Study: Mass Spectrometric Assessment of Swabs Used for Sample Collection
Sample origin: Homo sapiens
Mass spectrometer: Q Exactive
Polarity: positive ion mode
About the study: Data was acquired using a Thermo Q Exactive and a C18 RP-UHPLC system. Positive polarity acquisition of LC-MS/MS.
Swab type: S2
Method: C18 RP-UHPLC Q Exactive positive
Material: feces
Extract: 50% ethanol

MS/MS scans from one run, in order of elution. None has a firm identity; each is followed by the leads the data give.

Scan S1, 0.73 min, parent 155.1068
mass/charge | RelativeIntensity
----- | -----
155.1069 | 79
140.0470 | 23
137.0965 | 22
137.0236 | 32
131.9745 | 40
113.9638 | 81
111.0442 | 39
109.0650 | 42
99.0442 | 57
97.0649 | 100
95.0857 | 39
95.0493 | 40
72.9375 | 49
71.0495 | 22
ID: Likely formula C9H14O2 ([M+H]+, ion C9H15O2+).
Peaks: 71.0495: C4H7O+; 95.0493: C6H7O+; 95.0857: C7H11+; 97.0649: C6H9O+; 99.0442: C5H7O2+; 109.0650: C7H9O+; 111.0442: C6H7O2+; 137.0965: C9H13O+; 155.1069: C9H15O2+ (precursor)

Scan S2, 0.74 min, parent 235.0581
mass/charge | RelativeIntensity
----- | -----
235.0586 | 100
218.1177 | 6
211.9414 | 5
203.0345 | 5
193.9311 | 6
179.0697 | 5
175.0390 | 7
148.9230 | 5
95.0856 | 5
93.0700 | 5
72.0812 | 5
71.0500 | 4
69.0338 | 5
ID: Tentative composition C10H12NaO5+. This scan alone may not settle the call.

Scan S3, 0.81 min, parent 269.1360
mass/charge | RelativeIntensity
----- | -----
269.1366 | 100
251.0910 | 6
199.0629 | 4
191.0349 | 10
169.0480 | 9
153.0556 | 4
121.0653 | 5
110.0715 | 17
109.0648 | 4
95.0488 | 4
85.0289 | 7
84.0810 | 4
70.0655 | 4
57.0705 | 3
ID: Low-mass fragments fit 110.0715 C5H8N3+, 85.0289 C4H5O2+, 84.0810 C5H10N+, 70.0655 C4H8N+, 57.0705 C4H9+. Often a marker: 110.0715 (histidine immonium), 84.0810 (lysine or pipecolate immonium), 70.0655 (proline immonium); isomers are possible. No confident formula. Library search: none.

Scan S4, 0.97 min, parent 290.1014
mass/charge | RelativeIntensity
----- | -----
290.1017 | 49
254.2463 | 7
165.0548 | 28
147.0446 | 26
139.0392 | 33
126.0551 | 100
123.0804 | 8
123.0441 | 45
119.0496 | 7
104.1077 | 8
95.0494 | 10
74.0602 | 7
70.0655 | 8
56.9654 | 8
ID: Likely formula C15H15NO5 ([M+H]+, ion C15H16NO5+).
Peaks: 70.0655: C4H8N+; 74.0602: C3H8NO+; 95.0494: C6H7O+; 119.0496: C8H7O+; 123.0441: C7H7O2+; 123.0804: C8H11O+; 126.0551: C6H8NO2+; 139.0392: C7H7O3+; 147.0446: C9H7O2+; 165.0548: C9H9O3+; 290.1017: C15H16NO5+ (precursor)
Ranked candidates for C15H15NO5 [M+H]+: 0.30 Cc1c(O)c(=O)ccn1C(Cc1ccc(O)cc1)C(=O)O; 0.08 Cc1cc(O)cc(=O)n1C(Cc1ccc(O)cc1)C(=O)O (in silico); 0.62 none of these

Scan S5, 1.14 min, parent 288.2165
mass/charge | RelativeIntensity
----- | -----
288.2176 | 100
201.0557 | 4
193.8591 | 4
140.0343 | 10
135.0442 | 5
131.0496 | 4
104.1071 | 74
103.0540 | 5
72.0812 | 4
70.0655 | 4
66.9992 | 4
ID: Formula candidates: C15H30NO4+ (score 0.85, explains 79%). Assuming C15H30NO4+: fragment formulas: 135.0442 C8H7O2+, 131.0496 C9H7O+, 104.1071 C5H14NO+, 103.0540 C8H7+, 72.0812 C4H10N+, 70.0655 C4H8N+. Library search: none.

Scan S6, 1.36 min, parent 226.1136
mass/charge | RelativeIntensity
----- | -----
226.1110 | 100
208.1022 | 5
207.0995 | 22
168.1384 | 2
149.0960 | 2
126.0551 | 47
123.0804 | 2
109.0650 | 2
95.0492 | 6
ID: No confident formula. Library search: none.

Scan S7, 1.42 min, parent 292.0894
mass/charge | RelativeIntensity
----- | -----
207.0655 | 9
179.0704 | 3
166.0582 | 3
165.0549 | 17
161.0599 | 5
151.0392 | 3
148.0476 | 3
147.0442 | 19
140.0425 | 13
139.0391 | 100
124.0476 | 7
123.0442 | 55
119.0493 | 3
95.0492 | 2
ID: [M+H]+ of C15H14O6; best candidate, uncertain: epicatechin, Oc1cc(O)c2c(c1)OC(c1ccc(O)c(O)c1)C(O)C2. The selected precursor is its M+1 isotope peak.

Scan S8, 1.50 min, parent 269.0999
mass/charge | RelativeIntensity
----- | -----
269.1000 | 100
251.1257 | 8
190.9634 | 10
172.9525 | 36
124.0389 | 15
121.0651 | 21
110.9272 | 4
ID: Tentative composition C11H18NaO6+. Another ion of the same compound would help confirm this.

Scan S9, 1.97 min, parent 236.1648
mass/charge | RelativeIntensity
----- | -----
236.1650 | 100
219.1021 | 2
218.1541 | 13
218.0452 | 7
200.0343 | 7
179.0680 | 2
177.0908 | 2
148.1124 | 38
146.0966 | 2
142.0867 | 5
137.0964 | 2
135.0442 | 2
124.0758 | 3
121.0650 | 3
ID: Likely formula C14H21NO2 ([M+H]+, ion C14H22NO2+).
Peaks: 121.0650: C8H9O+; 124.0758: C7H10NO+; 135.0442: C8H7O2+; 137.0964: C9H13O+; 142.0867: C7H12NO2+; 146.0966: C10H12N+; 148.1124: C10H14N+; 177.0908: C11H13O2+; 218.1541: C14H20NO+; 236.1650: C14H22NO2+ (precursor)

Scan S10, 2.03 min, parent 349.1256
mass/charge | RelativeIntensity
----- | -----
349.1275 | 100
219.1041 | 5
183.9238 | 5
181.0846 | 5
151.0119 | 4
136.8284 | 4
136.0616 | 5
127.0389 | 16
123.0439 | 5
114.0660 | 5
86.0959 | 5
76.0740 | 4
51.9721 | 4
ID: Low-mass fragments fit 127.0389 C6H7O3+, 123.0439 C7H7O2+, 114.0660 C4H8N3O+. Formula candidates: C14H17N6O5+ (score 0.12, explains 54%). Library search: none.

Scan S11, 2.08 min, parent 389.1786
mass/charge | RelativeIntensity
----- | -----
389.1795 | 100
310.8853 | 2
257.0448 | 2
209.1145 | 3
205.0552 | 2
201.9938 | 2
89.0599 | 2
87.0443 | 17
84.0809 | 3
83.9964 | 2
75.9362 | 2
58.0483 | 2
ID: Precursor loses C6H12O6 to 209.1145. Low-mass fragments fit 89.0599 C4H9O2+, 87.0443 C4H7O2+, 84.0809 C5H10N+. Often a marker: 84.0809 (lysine or pipecolate immonium); isomers are possible. No confident formula. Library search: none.

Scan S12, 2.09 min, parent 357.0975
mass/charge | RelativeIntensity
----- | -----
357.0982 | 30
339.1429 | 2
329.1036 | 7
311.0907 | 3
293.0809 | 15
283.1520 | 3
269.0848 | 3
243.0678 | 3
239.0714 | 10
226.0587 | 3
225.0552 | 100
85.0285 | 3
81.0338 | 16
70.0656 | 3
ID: Tentative composition C19H17O7+.
Peaks: 81.0338: C5H5O+; 225.0552: C14H9O3+; 239.0714: C15H11O3+; 293.0809: C18H13O4+; 329.1036: C18H17O6+; 357.0982: C19H17O7+ (precursor)

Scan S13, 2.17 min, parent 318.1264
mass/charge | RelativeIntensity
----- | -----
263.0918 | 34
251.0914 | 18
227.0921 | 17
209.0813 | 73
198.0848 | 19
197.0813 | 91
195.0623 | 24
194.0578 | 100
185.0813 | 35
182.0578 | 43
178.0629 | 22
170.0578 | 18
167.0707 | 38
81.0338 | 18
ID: Tentative composition C14H21O8+. The selected precursor is its M+1 isotope peak.

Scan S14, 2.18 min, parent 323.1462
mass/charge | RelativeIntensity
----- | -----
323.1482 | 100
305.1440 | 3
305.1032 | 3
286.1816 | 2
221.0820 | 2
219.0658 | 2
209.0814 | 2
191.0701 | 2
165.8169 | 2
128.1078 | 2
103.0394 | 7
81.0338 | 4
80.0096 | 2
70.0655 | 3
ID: Low-mass fragments fit 128.1078 C7H14NO+, 103.0394 C4H7O3+, 81.0338 C5H5O+, 70.0655 C4H8N+. Often a marker: 70.0655 (proline immonium); isomers are possible. No confident formula. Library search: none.

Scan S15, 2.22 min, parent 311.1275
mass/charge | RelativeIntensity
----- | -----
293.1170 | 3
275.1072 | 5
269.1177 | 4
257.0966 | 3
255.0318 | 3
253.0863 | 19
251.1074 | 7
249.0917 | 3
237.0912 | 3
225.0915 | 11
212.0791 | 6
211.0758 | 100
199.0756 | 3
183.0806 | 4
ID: Likely formula C19H18O4 ([M+H]+, ion C19H19O4+). This scan alone may not settle the call.
Peaks: 183.0806: C13H11O+; 211.0758: C14H11O2+; 225.0915: C15H13O2+; 251.1074: C17H15O2+; 253.0863: C16H13O3+; 275.1072: C19H15O2+
Ranked candidates for C19H18O4 [M+H]+: 0.09 O=C1CCc2ccc(O)c(c2)-c2cc(ccc2O)CCC(=O)C1 (in silico); 0.05 O=C1C=CC(O)Cc2ccc(O)c(c2)-c2cc(ccc2O)CC1; 0.86 none of these
